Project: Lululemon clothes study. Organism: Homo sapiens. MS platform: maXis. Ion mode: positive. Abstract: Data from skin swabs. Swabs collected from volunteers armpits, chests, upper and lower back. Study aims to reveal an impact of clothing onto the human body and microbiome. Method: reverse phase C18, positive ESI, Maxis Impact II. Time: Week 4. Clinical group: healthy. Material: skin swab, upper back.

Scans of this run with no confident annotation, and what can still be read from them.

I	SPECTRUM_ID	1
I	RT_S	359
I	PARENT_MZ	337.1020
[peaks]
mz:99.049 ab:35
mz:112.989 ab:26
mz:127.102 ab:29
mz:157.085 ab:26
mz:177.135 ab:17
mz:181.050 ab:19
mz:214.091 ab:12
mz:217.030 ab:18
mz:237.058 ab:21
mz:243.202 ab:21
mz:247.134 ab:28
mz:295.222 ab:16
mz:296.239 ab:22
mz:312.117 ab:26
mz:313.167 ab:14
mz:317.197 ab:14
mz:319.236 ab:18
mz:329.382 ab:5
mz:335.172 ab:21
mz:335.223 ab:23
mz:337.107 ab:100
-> Ion formula probably C18H18NaO5+. This ion alone may not settle the call. Some main peaks are unassigned, so the spectrum may be mixed.

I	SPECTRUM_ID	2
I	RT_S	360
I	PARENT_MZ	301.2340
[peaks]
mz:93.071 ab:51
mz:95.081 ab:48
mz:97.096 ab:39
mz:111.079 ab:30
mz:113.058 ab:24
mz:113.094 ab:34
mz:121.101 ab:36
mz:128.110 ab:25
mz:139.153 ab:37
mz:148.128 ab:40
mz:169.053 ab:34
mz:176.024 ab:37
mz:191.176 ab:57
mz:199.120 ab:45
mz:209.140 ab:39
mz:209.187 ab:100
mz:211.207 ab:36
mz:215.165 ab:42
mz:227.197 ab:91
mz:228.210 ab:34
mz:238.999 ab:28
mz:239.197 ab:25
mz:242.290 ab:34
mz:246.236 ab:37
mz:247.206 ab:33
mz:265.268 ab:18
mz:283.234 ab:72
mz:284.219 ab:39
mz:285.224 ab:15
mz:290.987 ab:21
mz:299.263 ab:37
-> Ion formula probably C17H33O4+. This scan alone may not settle the call. Some main peaks are unassigned, so the spectrum may be mixed.

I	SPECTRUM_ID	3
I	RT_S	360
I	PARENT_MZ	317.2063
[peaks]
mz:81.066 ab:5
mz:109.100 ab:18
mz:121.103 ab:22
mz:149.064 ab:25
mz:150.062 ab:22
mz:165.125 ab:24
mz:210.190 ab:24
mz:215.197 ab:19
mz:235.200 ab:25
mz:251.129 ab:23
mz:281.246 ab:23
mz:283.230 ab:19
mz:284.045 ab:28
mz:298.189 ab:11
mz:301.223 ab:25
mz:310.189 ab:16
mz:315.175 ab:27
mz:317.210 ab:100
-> Ion formula probably C18H30NaO3+. This ion alone may not settle the call. Some main peaks are unassigned, so the spectrum may be mixed.

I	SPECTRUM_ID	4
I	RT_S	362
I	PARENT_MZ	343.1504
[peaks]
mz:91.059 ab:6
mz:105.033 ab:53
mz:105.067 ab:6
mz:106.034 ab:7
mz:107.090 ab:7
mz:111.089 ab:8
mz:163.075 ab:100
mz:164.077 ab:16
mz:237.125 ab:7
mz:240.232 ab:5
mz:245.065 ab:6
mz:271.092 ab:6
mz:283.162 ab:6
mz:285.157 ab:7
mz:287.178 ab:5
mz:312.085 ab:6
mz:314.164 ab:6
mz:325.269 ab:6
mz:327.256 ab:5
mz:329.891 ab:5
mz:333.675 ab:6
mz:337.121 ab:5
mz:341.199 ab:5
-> Tentatively Di(propylene glycol) dibenzoate, CC(COCC(C)OC(=O)c1ccccc1)OC(=O)c1ccccc1 (C20H22O5, [M+H]+). This scan alone may not settle the call.
Annotated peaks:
  105.033 C7H5O+
  163.075 C10H11O2+
  237.125 C17H17O+
Ranked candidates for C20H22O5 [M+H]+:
  0.50 Di(propylene glycol) dibenzoate, CC(COCC(C)OC(=O)c1ccccc1)OC(=O)c1ccccc1
  0.08 2-(2-benzoyloxypropoxy)propyl benzoate, CC(COC(=O)c1ccccc1)OCC(C)OC(=O)c1ccccc1
  0.06 3-(3-benzoyloxypropoxy)propyl benzoate, O=C(OCCCOCCCOC(=O)c1ccccc1)c1ccccc1
  0.03 3-(2-benzoyloxypropoxy)propyl benzoate, CC(COCCCOC(=O)c1ccccc1)OC(=O)c1ccccc1
  0.33 something else

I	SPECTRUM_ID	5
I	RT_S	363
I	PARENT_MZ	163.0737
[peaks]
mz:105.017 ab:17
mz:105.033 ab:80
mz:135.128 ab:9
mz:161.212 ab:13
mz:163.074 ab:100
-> Ion formula probably C10H11O2+. Possibly formed in the source.
Annotated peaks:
  105.033 C7H5O+ (loss of C3H6O)
  163.074 precursor

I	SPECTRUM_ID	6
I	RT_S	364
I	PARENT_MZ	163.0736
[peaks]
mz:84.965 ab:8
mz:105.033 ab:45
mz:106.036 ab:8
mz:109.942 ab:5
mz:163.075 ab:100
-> Ion formula probably C10H11O2+. Possibly formed in the source.
Annotated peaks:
  105.033 C7H5O+ (loss of C3H6O)
  163.075 precursor

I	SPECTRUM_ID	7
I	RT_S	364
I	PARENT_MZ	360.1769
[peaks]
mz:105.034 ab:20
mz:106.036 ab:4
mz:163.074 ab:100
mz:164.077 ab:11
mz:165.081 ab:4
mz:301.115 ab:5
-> The ion is C20H26NO5+. This scan alone may not settle the call.
Annotated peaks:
  105.034 C7H5O+
  163.074 C10H11O2+

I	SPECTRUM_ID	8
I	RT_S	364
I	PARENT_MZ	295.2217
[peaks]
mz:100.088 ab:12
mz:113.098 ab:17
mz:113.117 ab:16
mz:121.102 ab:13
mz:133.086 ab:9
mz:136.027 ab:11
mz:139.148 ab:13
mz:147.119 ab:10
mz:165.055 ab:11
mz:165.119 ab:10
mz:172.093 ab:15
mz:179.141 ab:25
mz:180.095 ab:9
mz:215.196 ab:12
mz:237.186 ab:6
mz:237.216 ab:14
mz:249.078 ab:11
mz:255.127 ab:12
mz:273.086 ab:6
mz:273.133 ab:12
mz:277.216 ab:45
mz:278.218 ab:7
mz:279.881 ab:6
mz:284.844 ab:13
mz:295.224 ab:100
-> Fragments with one fitting formula: 139.148 C10H19+, 121.102 C9H13+.
